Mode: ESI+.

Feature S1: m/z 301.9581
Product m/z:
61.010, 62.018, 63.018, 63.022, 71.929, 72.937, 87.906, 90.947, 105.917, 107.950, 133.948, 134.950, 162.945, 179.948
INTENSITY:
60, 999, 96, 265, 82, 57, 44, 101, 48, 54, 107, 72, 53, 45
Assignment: Likely inorganic or metal-containing ion. Estimated probability 0.80. Retention time: 66 s.

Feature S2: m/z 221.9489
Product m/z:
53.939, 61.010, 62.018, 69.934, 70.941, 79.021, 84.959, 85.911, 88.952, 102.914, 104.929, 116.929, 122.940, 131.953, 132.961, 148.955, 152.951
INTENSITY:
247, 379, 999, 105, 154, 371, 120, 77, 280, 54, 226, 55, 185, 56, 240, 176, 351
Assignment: Likely inorganic or metal-containing ion. Estimated probability 0.80. Retention time: 65 s.

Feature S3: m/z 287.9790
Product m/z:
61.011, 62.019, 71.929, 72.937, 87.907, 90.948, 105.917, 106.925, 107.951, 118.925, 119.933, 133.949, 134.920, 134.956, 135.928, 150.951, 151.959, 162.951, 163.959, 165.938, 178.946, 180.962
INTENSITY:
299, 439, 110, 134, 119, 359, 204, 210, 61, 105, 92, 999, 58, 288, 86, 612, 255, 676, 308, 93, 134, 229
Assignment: Likely inorganic or metal-containing ion. Estimated probability 0.80. Retention time: 62 s.

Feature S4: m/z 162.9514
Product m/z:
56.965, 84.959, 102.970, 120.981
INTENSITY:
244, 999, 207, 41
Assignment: Likely inorganic or metal-containing ion. Estimated probability 0.80. Retention time: 60 s.

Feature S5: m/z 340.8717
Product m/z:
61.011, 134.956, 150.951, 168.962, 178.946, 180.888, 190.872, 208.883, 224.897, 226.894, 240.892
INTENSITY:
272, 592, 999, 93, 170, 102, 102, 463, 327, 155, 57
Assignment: Likely inorganic or metal-containing ion. Estimated probability 0.80. Retention time: 63 s.

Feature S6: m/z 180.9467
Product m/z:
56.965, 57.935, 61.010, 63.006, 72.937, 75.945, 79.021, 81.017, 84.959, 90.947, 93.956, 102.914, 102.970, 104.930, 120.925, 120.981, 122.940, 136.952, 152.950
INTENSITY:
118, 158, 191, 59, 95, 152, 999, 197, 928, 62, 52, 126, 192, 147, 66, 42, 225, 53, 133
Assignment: Likely inorganic or metal-containing ion. Estimated probability 0.80. Retention time: 61 s.

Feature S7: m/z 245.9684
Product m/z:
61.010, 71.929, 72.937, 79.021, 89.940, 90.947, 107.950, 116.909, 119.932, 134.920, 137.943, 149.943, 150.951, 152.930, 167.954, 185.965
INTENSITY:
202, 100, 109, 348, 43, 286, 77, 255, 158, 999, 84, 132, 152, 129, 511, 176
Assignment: Likely inorganic or metal-containing ion. Estimated probability 0.80. Retention time: 64 s.

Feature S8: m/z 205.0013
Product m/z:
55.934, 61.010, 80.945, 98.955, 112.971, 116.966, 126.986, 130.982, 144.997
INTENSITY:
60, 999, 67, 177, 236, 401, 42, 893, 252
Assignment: Likely inorganic or metal-containing ion. Estimated probability 0.80. Retention time: 64 s.

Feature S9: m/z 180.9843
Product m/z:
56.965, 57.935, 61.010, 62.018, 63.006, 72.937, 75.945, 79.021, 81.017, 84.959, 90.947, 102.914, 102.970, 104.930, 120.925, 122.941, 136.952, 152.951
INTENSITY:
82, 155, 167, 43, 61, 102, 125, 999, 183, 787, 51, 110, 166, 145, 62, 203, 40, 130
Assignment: Likely inorganic or metal-containing ion. Estimated probability 0.80. Retention time: 61 s.

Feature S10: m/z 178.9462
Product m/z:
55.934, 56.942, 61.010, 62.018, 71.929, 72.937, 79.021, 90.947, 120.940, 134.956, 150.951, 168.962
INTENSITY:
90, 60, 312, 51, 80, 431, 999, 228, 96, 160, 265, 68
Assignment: Likely inorganic or metal-containing ion. Estimated probability 0.80. Retention time: 60 s.

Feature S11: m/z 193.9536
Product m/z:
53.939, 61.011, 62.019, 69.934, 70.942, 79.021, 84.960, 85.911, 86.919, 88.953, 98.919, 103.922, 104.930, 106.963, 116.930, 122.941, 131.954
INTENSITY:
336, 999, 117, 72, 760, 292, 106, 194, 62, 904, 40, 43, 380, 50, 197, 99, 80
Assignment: Likely inorganic or metal-containing ion. Estimated probability 0.65. Retention time: 66 s.

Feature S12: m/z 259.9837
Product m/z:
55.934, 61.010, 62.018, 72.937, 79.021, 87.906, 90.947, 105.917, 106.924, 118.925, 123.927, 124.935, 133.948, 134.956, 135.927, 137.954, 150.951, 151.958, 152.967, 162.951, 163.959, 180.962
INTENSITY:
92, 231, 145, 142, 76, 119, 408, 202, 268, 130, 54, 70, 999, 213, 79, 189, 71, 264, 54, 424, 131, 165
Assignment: Likely inorganic or metal-containing ion. Estimated probability 0.80. Retention time: 62 s.

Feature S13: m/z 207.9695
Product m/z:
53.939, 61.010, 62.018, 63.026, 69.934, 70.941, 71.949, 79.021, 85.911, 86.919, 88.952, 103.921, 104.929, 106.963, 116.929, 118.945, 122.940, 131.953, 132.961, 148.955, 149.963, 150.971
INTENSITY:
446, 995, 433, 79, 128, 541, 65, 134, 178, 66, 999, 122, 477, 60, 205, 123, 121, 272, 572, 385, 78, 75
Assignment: Likely inorganic or metal-containing ion. Estimated probability 0.80. Retention time: 64 s.

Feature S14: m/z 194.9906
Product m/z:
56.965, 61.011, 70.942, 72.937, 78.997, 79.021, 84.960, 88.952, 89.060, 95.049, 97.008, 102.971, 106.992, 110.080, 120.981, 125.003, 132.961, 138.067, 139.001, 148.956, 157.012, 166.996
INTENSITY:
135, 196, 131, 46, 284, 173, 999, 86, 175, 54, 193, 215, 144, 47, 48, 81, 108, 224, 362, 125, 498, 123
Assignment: Probably not a sample metabolite as such: calcium adduct ion, CaC6H7N2OS+. Estimated probability 0.52. Retention time: 67 s.

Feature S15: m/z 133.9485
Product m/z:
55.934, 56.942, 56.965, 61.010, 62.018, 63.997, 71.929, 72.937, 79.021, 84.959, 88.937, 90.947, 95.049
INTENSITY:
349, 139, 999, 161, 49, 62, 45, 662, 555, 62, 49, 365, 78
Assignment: Likely inorganic or metal-containing ion. Estimated probability 0.80. Retention time: 64 s.

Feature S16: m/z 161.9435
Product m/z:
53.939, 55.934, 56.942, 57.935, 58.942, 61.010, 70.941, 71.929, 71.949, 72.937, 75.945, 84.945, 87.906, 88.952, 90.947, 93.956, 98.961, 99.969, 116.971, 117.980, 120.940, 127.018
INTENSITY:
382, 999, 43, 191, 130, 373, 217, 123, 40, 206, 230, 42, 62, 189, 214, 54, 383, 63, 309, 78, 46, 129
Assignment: Likely inorganic or metal-containing ion. Estimated probability 0.80. Retention time: 64 s.

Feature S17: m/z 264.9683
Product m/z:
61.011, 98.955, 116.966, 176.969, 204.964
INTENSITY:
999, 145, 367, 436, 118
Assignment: Likely inorganic or metal-containing ion. Estimated probability 0.80. Retention time: 61 s.

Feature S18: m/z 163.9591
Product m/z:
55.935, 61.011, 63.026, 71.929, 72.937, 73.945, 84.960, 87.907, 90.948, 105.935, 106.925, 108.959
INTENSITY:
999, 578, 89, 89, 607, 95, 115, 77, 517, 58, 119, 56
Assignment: Likely inorganic or metal-containing ion. Estimated probability 0.80. Retention time: 63 s.

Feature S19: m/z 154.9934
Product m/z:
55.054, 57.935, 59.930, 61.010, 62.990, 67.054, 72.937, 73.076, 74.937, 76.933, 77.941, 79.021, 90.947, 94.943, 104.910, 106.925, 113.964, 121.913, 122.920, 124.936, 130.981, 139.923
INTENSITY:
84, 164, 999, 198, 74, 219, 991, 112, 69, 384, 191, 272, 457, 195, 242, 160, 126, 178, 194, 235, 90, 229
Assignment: Likely inorganic or metal-containing ion. Estimated probability 0.80. Retention time: 69 s.

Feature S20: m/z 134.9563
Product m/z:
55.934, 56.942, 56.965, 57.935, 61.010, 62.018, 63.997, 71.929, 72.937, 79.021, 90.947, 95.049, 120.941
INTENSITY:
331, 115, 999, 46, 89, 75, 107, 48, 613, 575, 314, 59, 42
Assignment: Likely inorganic or metal-containing ion. Estimated probability 0.80. Retention time: 61 s.

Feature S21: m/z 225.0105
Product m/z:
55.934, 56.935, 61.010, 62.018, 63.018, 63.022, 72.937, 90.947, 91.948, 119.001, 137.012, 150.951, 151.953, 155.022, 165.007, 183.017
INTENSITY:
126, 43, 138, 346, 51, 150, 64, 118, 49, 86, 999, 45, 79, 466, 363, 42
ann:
-, -, C2H5S+, -, -, -, -, -, -, C4H4KN2+, C4H6KN2O+, -, -, C4H8KN2O2+, -, -
Assignment: Ion formula probably C7H10KN2O2S+. This scan alone may not settle the call. Estimated probability 0.83. Retention time: 66 s.

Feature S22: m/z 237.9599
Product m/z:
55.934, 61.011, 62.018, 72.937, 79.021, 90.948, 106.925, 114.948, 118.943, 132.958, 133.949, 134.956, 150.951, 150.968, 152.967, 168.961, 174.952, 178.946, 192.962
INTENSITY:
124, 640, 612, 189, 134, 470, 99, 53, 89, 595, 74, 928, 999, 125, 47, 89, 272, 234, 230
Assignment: Likely inorganic or metal-containing ion. Estimated probability 0.80. Retention time: 66 s.

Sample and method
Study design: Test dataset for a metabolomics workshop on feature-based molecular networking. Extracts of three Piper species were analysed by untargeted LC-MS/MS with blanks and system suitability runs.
Method: Orbitrap ID-X, LC-MS/MS
Run type: blank
Study: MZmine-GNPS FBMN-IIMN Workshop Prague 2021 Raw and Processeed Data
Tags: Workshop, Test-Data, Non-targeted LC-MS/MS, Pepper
